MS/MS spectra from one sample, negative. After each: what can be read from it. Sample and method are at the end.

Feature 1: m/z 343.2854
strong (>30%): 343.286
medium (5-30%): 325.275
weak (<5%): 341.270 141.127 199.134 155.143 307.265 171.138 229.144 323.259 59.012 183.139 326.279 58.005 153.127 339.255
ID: C20H39O4-; most likely C20H40O4 as [M-H]-. No structure assigned. Class: Fatty Acyls. (p = 1.00). Collision energy 27.5.
Peaks:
- 343.286 = C20H39O4- precursor
- 325.275 = C20H37O3- (H2O lost)
- 307.265 = C20H35O2- (2 H2O lost)
- 229.144 = C12H21O4- (C8H18 lost)
- 199.134 = C11H19O3- (C9H20O lost)
- 183.139 = C11H19O2- (C9H20O2 lost)
Candidates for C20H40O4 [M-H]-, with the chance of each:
- 30% 11,12-dihydroxy arachidic acid, CCCCCCCCC(O)C(O)CCCCCCCCCC(=O)O
- 5% 11,14-dihydroxyicosanoic acid, CCCCCCC(O)CCC(O)CCCCCCCCCC(=O)O
- 65% none of these

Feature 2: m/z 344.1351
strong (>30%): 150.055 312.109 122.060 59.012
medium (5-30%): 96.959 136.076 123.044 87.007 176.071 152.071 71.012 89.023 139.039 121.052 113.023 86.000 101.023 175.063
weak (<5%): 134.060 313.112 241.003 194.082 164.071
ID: Ion formula probably C15H22NO8-. Collision energy 27.5.

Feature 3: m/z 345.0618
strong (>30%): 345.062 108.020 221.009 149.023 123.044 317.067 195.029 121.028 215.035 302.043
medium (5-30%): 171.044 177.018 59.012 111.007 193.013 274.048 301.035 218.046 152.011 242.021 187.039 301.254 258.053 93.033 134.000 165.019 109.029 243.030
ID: C17H13O8-; most likely C17H14O8 as [M-H]-. No structure assigned. Collision energy 27.5.

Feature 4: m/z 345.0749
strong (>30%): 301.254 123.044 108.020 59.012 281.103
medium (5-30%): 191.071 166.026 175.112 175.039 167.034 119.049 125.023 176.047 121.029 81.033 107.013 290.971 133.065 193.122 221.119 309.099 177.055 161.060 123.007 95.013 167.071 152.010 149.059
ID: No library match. Formula: undetermined. Fragments with one fitting formula: 166.026 C6H4N3O3-, 108.020 C4H2N3O-. Collision energy 27.5.

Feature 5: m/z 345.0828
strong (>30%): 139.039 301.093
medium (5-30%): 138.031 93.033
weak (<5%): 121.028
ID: C14H17O10-; most likely C14H18O10 as [M-H]-. No structure assigned. Collision energy 27.5.

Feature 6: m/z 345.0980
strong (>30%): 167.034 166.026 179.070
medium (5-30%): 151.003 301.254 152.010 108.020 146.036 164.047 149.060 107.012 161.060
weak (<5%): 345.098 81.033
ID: The ion is C18H17O7-. Collision energy 27.5.

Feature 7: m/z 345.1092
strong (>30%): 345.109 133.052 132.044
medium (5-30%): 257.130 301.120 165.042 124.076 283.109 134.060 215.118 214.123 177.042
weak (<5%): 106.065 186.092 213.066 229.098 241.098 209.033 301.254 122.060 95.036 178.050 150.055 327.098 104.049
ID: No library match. Formula: undetermined. Neutral losses: CO2 to 301.120, C5H8O4 to 213.066. Fragments with one fitting formula: 165.042 C6H5N4O2-, 133.052 C6H5N4-, 95.036 C3H3N4-. Collision energy 27.5.

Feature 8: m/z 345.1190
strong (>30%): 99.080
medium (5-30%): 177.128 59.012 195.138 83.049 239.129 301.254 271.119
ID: C15H21O9-; most likely C15H22O9 as [M-H]-. No structure assigned. Collision energy 27.5.

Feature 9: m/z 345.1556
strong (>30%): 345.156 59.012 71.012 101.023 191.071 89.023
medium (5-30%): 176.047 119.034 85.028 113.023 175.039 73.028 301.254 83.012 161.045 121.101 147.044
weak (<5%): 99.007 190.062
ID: Ion formula probably C16H25O8-. This spectrum alone may not be enough to confirm it. Collision energy 27.5.

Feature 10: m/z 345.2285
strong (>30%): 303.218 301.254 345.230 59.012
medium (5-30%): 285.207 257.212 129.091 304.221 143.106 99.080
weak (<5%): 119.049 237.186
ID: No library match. Formula: undetermined. Neutral losses: C2H2O to 303.218, C2H4O2 to 285.207. Collision energy 27.5.

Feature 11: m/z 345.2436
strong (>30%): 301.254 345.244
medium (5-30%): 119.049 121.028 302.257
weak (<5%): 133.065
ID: [M-H]- of C22H34O3; a weak lead is Ginkgolic acid, CCCCCCC=CCCCCCCCc1cccc(O)c1C(=O)O or something close to it. (p = 0.54). Collision energy 27.5.
Peaks:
- 345.244 = C22H33O3- precursor
- 301.254 = C21H33O- (CO2 lost)
Candidates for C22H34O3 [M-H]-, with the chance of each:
- 54% Ginkgolic acid, CCCCCCC=CCCCCCCCc1cccc(O)c1C(=O)O
- 46% none of these

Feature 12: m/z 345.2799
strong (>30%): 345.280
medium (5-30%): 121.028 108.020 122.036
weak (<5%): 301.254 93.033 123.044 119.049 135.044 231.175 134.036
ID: C23H37O2-; most likely C23H38O2 as [M-H]-. No structure assigned. Collision energy 27.5.

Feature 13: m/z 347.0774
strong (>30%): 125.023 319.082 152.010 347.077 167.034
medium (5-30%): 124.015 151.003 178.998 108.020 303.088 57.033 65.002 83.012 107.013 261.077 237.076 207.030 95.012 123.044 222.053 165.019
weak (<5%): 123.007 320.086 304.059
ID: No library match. Formula: undetermined. Neutral losses: CO to 319.082, CO2 to 303.088. Fragments with one fitting formula: 108.020 C4H2N3O-. Collision energy 27.5.

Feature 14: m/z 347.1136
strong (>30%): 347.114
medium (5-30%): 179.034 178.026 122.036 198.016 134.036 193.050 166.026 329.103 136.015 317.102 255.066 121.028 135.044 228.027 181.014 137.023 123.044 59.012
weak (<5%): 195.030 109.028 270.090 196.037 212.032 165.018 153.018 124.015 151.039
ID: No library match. Formula: undetermined. Neutral losses: H2O to 329.103, CH2O to 317.102. Fragments with one fitting formula: 166.026 C6H4N3O3-, 122.036 C5H4N3O-. Collision energy 27.5.

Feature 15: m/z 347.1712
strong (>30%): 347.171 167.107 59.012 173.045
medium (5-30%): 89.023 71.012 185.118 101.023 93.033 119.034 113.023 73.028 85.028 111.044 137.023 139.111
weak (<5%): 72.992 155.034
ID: Ion formula probably C16H27O8-. This spectrum alone may not be enough to confirm it. Collision energy 27.5.

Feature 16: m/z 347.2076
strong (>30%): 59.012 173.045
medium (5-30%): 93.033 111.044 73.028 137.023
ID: Ion formula probably C17H31O7-. Collision energy 27.5.

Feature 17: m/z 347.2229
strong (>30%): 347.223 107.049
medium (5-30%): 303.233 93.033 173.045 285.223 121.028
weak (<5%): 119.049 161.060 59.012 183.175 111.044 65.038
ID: The ion is C21H31O4-. Collision energy 27.5.

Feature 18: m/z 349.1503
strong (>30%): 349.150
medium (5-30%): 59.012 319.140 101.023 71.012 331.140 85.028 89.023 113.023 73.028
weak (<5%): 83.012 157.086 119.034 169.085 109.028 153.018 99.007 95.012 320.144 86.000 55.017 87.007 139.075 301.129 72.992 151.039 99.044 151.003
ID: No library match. Formula: undetermined. Neutral losses: H2O to 331.140, CH2O to 319.140. Collision energy 27.5.

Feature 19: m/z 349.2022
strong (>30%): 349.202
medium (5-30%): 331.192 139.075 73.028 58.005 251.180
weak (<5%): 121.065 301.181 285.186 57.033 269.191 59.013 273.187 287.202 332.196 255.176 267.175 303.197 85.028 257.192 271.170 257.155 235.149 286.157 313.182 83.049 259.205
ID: The ion is C20H29O5-. Collision energy 27.5.

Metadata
Species named by the depositors: Ginkgo biloba
Acquired on: Q Exactive
Study: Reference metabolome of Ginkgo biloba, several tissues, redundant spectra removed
